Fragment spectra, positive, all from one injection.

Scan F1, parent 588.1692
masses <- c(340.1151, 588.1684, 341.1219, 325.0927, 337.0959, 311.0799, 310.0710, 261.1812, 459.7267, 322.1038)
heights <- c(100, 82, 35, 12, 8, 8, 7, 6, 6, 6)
label <- c("C19H18NO5+", "C28H30NO13+ precursor", "C16H21O8+", NA, NA, NA, NA, NA, NA, "C19H16NO4+")
Assignment: Ion C28H30NO13+, likely [M+H]+ of C28H29NO13; structure open. This scan alone may not settle the call. Observed at 298 s.

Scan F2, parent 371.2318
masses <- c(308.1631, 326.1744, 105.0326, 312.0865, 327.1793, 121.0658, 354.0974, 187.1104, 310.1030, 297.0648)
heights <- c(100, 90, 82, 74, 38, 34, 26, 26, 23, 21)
label <- c("C20H22NO2+", "C20H24NO3+", "C7H5O+", NA, NA, NA, NA, "C13H15O+", NA, NA)
Assignment: Best ion formula, uncertain: C22H31N2O3+. This scan alone may not settle the call. Observed at 320 s.

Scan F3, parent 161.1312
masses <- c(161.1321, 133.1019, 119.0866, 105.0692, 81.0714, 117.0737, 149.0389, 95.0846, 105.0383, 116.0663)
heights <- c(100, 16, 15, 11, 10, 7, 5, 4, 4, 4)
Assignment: Best ion formula, uncertain: C12H17+. This scan alone may not settle the call. Observed at 303 s.

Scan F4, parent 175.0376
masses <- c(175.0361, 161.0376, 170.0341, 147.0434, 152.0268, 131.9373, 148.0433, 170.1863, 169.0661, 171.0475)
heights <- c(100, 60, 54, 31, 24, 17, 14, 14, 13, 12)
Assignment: Composition C10H7O3+; not identified further. This scan alone may not settle the call. Much of the strong signal is not assigned to this ion. Observed at 330 s.

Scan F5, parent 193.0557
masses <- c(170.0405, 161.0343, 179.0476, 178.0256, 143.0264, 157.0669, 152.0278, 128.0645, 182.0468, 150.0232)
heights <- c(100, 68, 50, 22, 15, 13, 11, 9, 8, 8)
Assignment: Probably not a sample metabolite as such: calcium adduct ion, CaC6H17O2S+. Observed at 331 s.

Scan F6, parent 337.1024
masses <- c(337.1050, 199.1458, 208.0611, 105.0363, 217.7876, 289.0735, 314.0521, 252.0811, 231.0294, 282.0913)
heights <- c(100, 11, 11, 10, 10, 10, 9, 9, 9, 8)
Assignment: Best ion formula, uncertain: C18H18NaO5+. This ion alone may not settle the call. Observed at 309 s.

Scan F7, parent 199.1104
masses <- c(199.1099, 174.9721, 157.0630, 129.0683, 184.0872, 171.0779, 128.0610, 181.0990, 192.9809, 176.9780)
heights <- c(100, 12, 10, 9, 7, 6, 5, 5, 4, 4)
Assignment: Composition C14H15O+; not identified further. This scan alone may not settle the call. Observed at 306 s.

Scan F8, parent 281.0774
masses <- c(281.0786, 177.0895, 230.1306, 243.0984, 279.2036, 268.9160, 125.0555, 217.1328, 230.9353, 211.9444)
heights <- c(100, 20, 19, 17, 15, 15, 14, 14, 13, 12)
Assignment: Composition C15H14NaO4+; not identified further. This ion alone may not settle the call. Much of the strong signal is not assigned to this ion. Observed at 305 s.

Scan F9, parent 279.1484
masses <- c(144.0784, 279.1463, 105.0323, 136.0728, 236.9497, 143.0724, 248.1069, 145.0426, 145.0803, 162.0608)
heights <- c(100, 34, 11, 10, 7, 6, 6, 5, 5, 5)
label <- c("C10H10N+", "C18H19N2O+ precursor", "C7H5O+", NA, NA, NA, "C17H14NO+", NA, NA, NA)
Assignment: Ion C18H19N2O+, likely [M+H]+ of C18H18N2O; structure open. This scan alone may not settle the call. Observed at 296 s.
Structure candidates for C18H18N2O [M+H]+, most likely first: N-[2-(1H-indol-3-yl)ethyl]-2-phenylacetamide, O=C(Cc1ccccc1)NCCc1c[nH]c2ccccc12 (0.15); not listed (0.85)

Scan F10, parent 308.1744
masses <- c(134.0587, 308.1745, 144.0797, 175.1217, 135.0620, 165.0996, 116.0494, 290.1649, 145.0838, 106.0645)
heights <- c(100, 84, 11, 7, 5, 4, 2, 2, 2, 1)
label <- c("C8H8NO+ from *C(=O)c1ccccc1NC", "C19H22N3O+ precursor", "C10H10N+ from *CCc1c[nH]c2ccccc12", "C11H15N2+ from *N(C)CCc1c[nH]c2ccccc12", NA, NA, NA, NA, NA, NA)
Assignment: [M+H]+ of C19H21N3O, probably Evodiamide, CNc1ccccc1C(=O)N(C)CCc1c[nH]c2ccccc12. Observed at 313 s.
Structure candidates for C19H21N3O [M+H]+, most likely first: Evodiamide, CNc1ccccc1C(=O)N(C)CCc1c[nH]c2ccccc12 (0.74); not listed (0.26)

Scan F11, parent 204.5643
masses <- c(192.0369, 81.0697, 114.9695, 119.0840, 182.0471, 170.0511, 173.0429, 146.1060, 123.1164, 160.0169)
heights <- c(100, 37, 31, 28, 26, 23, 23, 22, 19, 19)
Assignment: No confident formula. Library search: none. Observed at 331 s.

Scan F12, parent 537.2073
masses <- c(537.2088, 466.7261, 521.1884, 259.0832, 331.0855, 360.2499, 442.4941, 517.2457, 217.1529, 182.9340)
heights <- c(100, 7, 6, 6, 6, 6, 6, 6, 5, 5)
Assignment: Best ion formula, uncertain: C30H33O9+. This scan alone may not settle the call. Observed at 319 s.

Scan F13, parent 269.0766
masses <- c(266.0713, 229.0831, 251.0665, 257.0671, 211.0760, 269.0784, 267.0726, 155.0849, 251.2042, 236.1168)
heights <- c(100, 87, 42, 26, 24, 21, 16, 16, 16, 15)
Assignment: Best ion formula, uncertain: C14H14NaO4+. This scan alone may not settle the call. Observed at 326 s.

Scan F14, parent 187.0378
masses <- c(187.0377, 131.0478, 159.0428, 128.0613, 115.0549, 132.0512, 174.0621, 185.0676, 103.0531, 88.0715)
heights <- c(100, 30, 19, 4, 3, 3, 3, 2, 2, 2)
label <- c("C11H7O3+ precursor", "C9H7O+", "C10H7O2+", NA, NA, NA, NA, NA, "C8H7+", NA)
Assignment: Ion C11H7O3+, likely [M+H]+ of C11H6O3; structure open. Likely class: Coumarins and derivatives. This scan alone may not settle the call. Observed at 328 s.
Structure candidates for C11H6O3 [M+H]+, most likely first: angelicin, O=c1ccc2ccc3occc3c2o1 (0.18); Pseudoisopsoralen, O=c1ccc2ccc3ccoc3c2o1 (0.09); Psoralen, O=c1ccc2cc3ccoc3cc2o1 (0.07); pyrano[3,2-b][1]benzofuran-2-one, O=c1ccc2oc3ccccc3c2o1 (0.07); furo[2,3-f]chromen-9-one, O=c1ccoc2ccc3ccoc3c12 (0.06); not listed (0.53)

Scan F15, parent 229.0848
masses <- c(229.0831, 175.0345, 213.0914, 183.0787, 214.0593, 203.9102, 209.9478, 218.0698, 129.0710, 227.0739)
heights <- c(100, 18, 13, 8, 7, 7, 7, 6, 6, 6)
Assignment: Composition C14H13O3+; not identified further. This scan alone may not settle the call. Observed at 317 s.

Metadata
Source: Citrus sinensis
Mass spectrometer: maXis 4G
Preparation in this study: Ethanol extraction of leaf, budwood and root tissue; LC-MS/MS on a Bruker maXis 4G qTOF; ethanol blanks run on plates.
Material: Roots
Health: Survivor
Setting: orchard grove
Disease rating: 2.5
Extract: ethanol
Strain: Parson Brown scion
Genotype: rootstock Sour Orange
Dataset: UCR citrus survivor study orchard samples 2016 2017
